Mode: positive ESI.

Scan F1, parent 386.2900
365.1481, 237 / 347.1371, 144 / 306.2198, 317 "C19H30O3+•" / 305.2110, 999 "C19H29O3+" / 291.1951, 359 "C18H27O3+" / 275.2045, 155 / 273.1844, 367 "C18H25O2+" / 203.1275, 221 "C10H19O4+" / 193.1256, 116 / 163.1139, 146 / 153.0932, 128 / 147.1185, 123 / 147.0822, 141 / 145.1031, 183 / 135.0805, 160 "C9H11O+" / 133.1012, 163 "C10H13+" / 125.0965, 332 "C8H13O+" / 123.0820, 134 / 121.1028, 145 / 119.0858, 303 "C9H11+" / 107.0859, 206 "C8H11+" / 105.0714, 128 / 97.1027, 191 / 95.0870, 123 / 95.0506, 142 / 93.0713, 119 / 81.0705, 412 "C6H9+" / 79.0555, 120
Annotation: Likely formula C21H36O5 ([M+NH4]+, ion C21H40NO5+). Likely class: Fatty Acyls. This scan alone may not settle the call. Elutes at 303 s.

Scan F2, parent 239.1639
207.1380, 200 "C13H19O2+" / 200.2006, 121 / 189.1273, 250 "C13H17O+" / 172.0968, 442 / 171.1167, 551 "C13H15+" / 161.1324, 247 "C12H17+" / 158.0812, 100 / 147.1168, 860 "C11H15+" / 145.1011, 164 "C11H13+" / 143.0874, 112 / 133.1013, 167 "C10H13+" / 129.0700, 224 "C10H9+" / 121.1014, 156 / 119.0858, 217 "C9H11+" / 109.1016, 175 "C8H13+" / 107.0859, 254 "C8H11+" / 105.0703, 350 "C8H9+" / 97.1016, 137 "C7H13+" / 95.0860, 339 "C7H11+" / 95.0495, 140 "C6H7O+" / 93.0704, 999 "C7H9+" / 91.0547, 407 "C7H7+" / 87.0446, 306 "C4H7O2+" / 85.0654, 120 "C5H9O+" / 83.0861, 193 "C6H11+" / 83.0497, 225 "C5H7O+" / 81.0704, 394 "C6H9+" / 79.0548, 611 "C6H7+"
Annotation: Likely formula C14H22O3 ([M+H]+, ion C14H23O3+). Elutes at 308 s.

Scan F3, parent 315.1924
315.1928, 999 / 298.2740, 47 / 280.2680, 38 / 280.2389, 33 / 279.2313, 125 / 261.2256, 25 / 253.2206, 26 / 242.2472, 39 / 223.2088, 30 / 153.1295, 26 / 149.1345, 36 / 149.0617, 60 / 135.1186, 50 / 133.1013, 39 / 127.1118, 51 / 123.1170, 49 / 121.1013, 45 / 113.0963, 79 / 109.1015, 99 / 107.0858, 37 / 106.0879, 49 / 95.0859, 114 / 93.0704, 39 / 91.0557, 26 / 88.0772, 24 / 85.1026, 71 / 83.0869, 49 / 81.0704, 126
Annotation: The ion is C18H28NaO3+. Another ion of the same compound would help confirm this. Elutes at 304 s.

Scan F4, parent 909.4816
909.4810, 999 "C45H74NaO17+ precursor" / 748.4455, 48 / 747.4489, 57 / 682.3616, 28 / 681.3459, 183 "C33H54NaO13+" / 656.5239, 14 / 632.2696, 62 "C29H44O15+•" / 631.2567, 188 "C27H44NaO15+" / 519.3033, 68 "C22H47O13+" / 470.2143, 20 / 469.2053, 92 "C21H34NaO10+" / 405.1443, 53 / 347.0993, 28 "C14H19O10+" / 335.2648, 78 / 334.9998, 14 / 203.0548, 14 "C8H11O6+" / 170.9103, 15 / 135.1183, 23 / 121.1027, 16 / 107.0868, 15 / 97.0299, 65 / 95.0867, 15 "C7H11+" / 93.0711, 27 "C7H9+" / 91.0401, 31 "C3H7O3+" / 85.0297, 72 / 85.0250, 14 / 81.0711, 24 / 81.0349, 19
Annotation: Ion formula probably C45H74NaO17+. Elutes at 313 s.

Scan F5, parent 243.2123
243.2108, 999 "C18H27+ precursor" / 228.2074, 72 / 227.2004, 650 / 189.1663, 72 / 187.1510, 111 / 173.1328, 155 "C13H17+" / 165.1662, 86 / 161.1326, 204 "C12H17+" / 159.1192, 106 / 149.1347, 81 / 147.1187, 217 / 145.1009, 115 "C11H13+" / 135.1170, 209 "C10H15+" / 133.1012, 209 "C10H13+" / 131.0874, 93 / 123.1171, 150 "C9H15+" / 121.1014, 192 / 119.0857, 153 "C9H11+" / 109.1015, 280 "C8H13+" / 107.0871, 126 / 105.0714, 76 / 97.1027, 108 / 95.0860, 369 "C7H11+" / 93.0713, 92 / 91.0556, 79 / 85.0653, 103 / 83.0861, 772 "C6H11+" / 81.0713, 248
Annotation: Ion formula probably C18H27+. Elutes at 309 s.

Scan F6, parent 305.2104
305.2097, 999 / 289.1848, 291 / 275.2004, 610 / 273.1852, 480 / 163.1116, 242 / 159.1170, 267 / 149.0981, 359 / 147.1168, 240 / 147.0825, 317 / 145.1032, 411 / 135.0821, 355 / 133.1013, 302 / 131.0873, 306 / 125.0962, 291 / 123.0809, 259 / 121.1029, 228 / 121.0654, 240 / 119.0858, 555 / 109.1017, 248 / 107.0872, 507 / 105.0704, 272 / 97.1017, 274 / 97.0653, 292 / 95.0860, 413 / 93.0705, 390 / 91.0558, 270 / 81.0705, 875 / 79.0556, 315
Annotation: Mass differences fit CH2O to 275.2004, CH4O to 273.1852. Small ions: 159.1170 C12H15+, 147.1168 C11H15+, 133.1013 C10H13+, 125.0962 C8H13O+, 123.0809 C8H11O+, 121.0654 C8H9O+, 119.0858 C9H11+, 109.1017 C8H13+, 105.0704 C8H9+, 97.1017 C7H13+, 97.0653 C6H9O+, 95.0860 C7H11+, 93.0705 C7H9+, 81.0705 C6H9+. Tentative formulas, best first: C19H29O3+ 0.27. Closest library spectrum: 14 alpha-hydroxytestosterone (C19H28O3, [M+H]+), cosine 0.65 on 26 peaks; too weak to name it. Elutes at 302 s.

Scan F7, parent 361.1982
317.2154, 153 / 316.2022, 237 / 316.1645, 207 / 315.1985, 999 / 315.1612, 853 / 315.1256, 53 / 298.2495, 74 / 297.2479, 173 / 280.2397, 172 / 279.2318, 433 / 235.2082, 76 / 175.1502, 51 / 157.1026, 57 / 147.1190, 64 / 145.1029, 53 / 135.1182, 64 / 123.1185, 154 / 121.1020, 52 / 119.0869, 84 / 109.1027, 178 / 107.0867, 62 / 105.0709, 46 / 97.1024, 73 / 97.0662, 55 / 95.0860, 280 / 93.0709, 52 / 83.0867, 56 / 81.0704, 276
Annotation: Small ions: 95.0860 C7H11+, 81.0704 C6H9+. Formula: undetermined. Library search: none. Elutes at 313 s.

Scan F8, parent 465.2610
448.2533, 43 / 447.2503, 165 "C22H40O7P+" / 336.2609, 42 / 335.2575, 64 "C21H35O3+" / 312.2610, 255 / 311.2577, 999 "C19H35O3+" / 237.2210, 87 "C16H29O+" / 229.0472, 30 / 155.0103, 674 "C3H8O5P+" / 136.9998, 57 "C3H6O4P+" / 135.1168, 64 "C10H15+" / 121.1013, 84 / 111.1171, 58 "C8H15+" / 107.0857, 39 / 98.9846, 260 "H4O4P+" / 97.1016, 168 "C7H13+" / 95.0860, 71 "C7H11+" / 93.0703, 45 "C7H9+" / 83.0861, 169 "C6H11+" / 81.0704, 80 "C6H9+"
Annotation: Ion formula probably C22H42O8P+. Likely class: Glycerophospholipids. Elutes at 310 s.

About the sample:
Sample origin: Zea mays
Mass spectrometer: Q-Exactive
Sample metadata: health: healthy; method: Q-Exactive LC-MS/MS
Project: 3D-Maize I
